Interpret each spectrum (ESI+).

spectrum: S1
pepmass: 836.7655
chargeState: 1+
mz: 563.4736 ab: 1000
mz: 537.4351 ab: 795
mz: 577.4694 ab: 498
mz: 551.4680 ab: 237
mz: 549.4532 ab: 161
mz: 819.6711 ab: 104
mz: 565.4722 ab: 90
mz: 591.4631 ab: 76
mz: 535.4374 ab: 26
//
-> Ion formula C52H102NO6+; adduct and structure open. This scan alone may not settle the call. Some main peaks are unassigned, so the spectrum may be mixed. RT 27.7 min.

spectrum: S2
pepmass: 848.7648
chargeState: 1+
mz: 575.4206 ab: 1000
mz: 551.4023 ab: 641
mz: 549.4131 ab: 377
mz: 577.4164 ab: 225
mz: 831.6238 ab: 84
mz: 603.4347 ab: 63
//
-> Ion formula C53H102NO6+; adduct and structure open. This scan alone may not settle the call. Some main peaks are unassigned, so the spectrum may be mixed. RT 27.5 min.

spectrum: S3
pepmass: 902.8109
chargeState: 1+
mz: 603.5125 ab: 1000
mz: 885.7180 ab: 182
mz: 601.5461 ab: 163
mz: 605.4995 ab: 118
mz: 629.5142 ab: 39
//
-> Tentative composition C57H108NO6+. This scan alone may not settle the call. Some main peaks are unassigned, so the spectrum may be mixed. RT 27.9 min.

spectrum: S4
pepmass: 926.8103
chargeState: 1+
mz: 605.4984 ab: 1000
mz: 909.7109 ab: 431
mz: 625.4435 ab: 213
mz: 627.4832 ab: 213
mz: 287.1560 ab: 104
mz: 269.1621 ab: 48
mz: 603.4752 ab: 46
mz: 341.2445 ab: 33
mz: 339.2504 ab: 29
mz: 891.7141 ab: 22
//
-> Tentative composition C59H108NO6+. Estimated probability 0.59. RT 27.9 min.
Peak formulas, by exact mass: m/z 605.4984 C37H67NO5+•; m/z 627.4832 C39H65NO5+•

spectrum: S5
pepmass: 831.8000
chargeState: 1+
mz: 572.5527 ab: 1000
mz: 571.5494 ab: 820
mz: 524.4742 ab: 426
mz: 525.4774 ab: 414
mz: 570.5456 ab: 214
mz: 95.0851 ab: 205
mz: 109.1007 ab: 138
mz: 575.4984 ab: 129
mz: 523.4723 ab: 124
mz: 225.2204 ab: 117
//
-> Low-mass fragments fit 109.1007 C8H13+, 95.0851 C7H11+. RT 27.4 min.

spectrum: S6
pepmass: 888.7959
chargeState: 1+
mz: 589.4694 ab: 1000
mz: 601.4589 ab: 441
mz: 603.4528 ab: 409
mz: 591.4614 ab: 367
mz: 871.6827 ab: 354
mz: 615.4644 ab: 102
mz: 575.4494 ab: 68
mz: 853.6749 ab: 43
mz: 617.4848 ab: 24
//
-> Tentative composition C56H106NO6+. This scan alone may not settle the call. Estimated probability 0.78. RT 27.7 min.
Peak formulas, by exact mass: m/z 589.4694 C36H63NO5+•; m/z 591.4614 C36H63O6+

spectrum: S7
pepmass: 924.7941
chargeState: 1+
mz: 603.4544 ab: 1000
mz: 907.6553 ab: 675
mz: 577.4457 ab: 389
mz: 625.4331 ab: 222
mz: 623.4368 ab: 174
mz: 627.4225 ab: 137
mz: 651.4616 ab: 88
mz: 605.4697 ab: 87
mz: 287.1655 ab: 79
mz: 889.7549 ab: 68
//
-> Ion formula C59H106NO6+; adduct and structure open. This scan alone may not settle the call. RT 27.5 min.

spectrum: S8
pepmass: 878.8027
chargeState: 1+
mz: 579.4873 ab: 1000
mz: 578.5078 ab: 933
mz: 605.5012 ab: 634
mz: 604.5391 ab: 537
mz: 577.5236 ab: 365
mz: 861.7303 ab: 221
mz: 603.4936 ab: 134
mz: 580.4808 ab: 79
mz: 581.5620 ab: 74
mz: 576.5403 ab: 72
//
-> Tentative composition C55H106NO6+. The selected precursor is its M+2 isotope peak. RT 28.0 min.

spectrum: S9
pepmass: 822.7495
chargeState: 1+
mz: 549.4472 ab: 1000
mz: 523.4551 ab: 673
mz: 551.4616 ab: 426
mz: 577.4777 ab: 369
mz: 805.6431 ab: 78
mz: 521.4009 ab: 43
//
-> Ion formula C51H100NO6+; adduct and structure open. This scan alone may not settle the call. Some main peaks are unassigned, so the spectrum may be mixed. RT 27.6 min.

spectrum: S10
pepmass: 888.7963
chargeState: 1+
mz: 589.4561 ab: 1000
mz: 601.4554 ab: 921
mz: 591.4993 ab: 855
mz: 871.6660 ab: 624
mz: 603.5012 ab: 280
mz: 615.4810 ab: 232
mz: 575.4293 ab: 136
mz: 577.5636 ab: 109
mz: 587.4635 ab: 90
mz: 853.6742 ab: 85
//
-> Tentative composition C56H106NO6+. Some main peaks are unassigned, so the spectrum may be mixed. RT 27.8 min.

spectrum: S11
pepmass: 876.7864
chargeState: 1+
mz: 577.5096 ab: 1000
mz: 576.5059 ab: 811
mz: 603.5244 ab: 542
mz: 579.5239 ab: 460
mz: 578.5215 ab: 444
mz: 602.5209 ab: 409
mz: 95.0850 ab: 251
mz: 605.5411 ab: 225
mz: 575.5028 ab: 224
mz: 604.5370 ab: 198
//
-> Tentative composition C55H104NO6+. The selected precursor is its M+2 isotope peak. RT 27.4 min.

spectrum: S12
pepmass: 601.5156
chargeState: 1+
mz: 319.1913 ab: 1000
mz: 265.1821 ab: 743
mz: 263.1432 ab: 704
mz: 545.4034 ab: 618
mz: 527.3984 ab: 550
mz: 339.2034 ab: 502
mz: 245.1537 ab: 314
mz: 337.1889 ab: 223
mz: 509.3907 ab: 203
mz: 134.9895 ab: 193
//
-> Tentative composition C39H69O4+. This scan alone may not settle the call. RT 27.5 min.

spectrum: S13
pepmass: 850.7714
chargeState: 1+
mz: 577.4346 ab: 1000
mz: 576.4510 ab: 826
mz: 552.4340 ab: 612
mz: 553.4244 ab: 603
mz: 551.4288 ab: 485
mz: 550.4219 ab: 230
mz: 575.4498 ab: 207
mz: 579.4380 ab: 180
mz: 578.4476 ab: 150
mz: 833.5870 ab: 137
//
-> Tentative composition C53H102NO6+. The selected precursor is its M+2 isotope peak. RT 27.6 min.

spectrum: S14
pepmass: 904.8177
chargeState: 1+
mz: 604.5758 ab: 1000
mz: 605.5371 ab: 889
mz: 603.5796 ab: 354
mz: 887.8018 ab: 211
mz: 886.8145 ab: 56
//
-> Tentative composition C57H108NO6+. Class: Glycerolipids. The selected precursor is its M+2 isotope peak. Estimated probability 0.85. RT 27.9 min.

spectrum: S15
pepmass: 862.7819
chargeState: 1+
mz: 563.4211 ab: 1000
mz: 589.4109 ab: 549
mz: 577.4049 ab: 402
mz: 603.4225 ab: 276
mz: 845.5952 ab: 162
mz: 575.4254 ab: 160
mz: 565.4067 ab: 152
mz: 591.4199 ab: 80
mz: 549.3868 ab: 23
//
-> Tentative composition C54H104NO6+. This scan alone may not settle the call. Some main peaks are unassigned, so the spectrum may be mixed. RT 27.6 min.

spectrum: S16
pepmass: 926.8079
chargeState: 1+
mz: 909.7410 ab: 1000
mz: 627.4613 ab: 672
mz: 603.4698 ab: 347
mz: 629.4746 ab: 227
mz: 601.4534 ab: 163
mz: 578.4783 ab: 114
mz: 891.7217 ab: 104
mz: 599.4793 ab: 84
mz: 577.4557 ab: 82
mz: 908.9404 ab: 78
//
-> Tentative composition C59H108NO6+. This scan alone may not settle the call. Some main peaks are unassigned, so the spectrum may be mixed. RT 27.6 min.

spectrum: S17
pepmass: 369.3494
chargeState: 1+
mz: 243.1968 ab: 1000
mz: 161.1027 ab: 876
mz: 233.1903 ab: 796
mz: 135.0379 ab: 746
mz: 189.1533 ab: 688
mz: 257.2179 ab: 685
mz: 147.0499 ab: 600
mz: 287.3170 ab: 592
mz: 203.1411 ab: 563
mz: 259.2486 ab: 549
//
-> Ion formula C27H45+; adduct and structure open. This scan alone may not settle the call. Some main peaks are unassigned, so the spectrum may be mixed. RT 27.8 min.

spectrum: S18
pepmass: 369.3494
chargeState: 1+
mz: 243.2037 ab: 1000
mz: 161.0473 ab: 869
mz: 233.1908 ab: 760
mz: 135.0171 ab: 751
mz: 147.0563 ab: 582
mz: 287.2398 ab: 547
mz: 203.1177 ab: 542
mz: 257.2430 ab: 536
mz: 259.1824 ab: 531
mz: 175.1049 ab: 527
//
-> Tentative composition C27H45+. This scan alone may not settle the call. Some main peaks are unassigned, so the spectrum may be mixed. RT 27.9 min.

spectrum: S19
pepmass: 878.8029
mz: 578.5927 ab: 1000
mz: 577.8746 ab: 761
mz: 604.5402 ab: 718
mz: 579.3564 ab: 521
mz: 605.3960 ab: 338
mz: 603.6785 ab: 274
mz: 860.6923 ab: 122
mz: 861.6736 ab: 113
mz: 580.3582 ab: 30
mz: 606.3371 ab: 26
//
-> Tentative composition C55H106NO6+. The selected precursor is its M+2 isotope peak. RT 27.8 min.

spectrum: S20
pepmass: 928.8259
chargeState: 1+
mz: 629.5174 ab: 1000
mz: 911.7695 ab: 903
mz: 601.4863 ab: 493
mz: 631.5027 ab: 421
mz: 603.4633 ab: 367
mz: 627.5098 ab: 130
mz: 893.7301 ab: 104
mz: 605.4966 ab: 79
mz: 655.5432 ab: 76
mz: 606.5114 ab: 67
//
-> Tentative composition C59H110NO6+. RT 28.0 min.

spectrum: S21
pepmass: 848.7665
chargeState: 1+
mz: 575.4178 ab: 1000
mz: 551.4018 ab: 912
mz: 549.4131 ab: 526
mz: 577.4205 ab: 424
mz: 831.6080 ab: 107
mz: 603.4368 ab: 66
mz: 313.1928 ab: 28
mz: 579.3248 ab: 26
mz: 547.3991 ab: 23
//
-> Tentative composition C53H102NO6+. This scan alone may not settle the call. Some main peaks are unassigned, so the spectrum may be mixed. RT 27.7 min.

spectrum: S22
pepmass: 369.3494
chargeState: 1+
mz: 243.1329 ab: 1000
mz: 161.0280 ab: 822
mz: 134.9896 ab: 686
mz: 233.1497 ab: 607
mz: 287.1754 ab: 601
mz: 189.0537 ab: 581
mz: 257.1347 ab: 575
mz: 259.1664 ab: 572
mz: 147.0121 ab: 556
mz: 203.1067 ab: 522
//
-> Ion formula C27H45+; adduct and structure open. This scan alone may not settle the call. Some main peaks are unassigned, so the spectrum may be mixed. RT 27.7 min.

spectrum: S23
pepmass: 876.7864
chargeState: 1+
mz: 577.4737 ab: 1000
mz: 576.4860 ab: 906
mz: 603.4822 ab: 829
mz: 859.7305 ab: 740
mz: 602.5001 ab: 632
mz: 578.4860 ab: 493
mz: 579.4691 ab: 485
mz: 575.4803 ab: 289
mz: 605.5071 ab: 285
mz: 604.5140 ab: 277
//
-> Tentative composition C55H104NO6+. The selected precursor is its M+2 isotope peak. RT 27.4 min.

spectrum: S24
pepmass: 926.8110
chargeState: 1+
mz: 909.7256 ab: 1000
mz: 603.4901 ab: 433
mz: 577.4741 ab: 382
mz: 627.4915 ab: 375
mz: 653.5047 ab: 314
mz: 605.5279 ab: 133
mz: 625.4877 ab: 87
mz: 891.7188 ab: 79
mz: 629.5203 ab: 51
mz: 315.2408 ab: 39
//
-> Ion formula C59H108NO6+; adduct and structure open. This scan alone may not settle the call. Some main peaks are unassigned, so the spectrum may be mixed. RT 27.7 min.

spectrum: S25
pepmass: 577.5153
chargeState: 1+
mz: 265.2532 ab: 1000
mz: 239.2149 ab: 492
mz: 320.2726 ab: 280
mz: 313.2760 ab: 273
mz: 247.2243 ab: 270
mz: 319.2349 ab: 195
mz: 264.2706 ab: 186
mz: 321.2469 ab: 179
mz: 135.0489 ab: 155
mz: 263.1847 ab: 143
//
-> Tentative composition C37H69O4+. RT 27.5 min.

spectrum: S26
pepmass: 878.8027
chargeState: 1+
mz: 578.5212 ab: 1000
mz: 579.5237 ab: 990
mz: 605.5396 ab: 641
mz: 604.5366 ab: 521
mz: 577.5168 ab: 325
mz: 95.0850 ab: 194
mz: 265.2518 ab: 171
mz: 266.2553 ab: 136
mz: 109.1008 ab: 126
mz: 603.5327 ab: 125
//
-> Tentative composition C55H106NO6+. The selected precursor is its M+2 isotope peak. RT 28.0 min.

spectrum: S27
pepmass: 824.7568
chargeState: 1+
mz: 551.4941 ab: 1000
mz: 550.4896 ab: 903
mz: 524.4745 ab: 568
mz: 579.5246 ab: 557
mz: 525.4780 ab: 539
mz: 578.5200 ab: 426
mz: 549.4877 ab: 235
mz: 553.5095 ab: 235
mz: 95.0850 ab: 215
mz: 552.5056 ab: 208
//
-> Tentative composition C51H100NO6+. The selected precursor is its M+2 isotope peak. RT 27.4 min.

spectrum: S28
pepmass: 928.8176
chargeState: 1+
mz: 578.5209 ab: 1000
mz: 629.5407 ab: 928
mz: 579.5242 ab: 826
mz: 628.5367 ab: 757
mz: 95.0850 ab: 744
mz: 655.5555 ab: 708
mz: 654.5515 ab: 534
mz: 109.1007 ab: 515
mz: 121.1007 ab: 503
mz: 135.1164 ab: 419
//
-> Ion formula C59H108NO6+; adduct and structure open. Class: Glycerolipids. The selected precursor is its M+2 isotope peak. Estimated probability 0.98. RT 27.7 min.

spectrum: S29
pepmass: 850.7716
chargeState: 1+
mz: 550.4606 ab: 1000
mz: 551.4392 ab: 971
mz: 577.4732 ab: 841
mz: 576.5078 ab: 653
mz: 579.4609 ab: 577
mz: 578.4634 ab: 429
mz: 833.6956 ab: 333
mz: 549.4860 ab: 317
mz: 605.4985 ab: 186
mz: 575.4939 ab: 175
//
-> Tentative composition C53H102NO6+. The selected precursor is its M+2 isotope peak. RT 27.4 min.

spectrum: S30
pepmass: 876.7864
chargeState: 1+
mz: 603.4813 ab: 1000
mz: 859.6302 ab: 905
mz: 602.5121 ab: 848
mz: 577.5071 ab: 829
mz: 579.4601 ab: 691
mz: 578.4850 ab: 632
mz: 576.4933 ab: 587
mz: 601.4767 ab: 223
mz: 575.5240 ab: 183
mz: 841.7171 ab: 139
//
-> Tentative composition C55H104NO6+. The selected precursor is its M+2 isotope peak. Estimated probability 0.75. RT 27.6 min.

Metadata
Mass spectrometer: LTQ Velos ETD
Study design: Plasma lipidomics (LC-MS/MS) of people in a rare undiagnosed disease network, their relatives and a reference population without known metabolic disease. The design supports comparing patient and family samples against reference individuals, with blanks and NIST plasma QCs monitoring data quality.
Method: LC-MS/MS lipidomics positive mode
Run type: pooled QC
Study: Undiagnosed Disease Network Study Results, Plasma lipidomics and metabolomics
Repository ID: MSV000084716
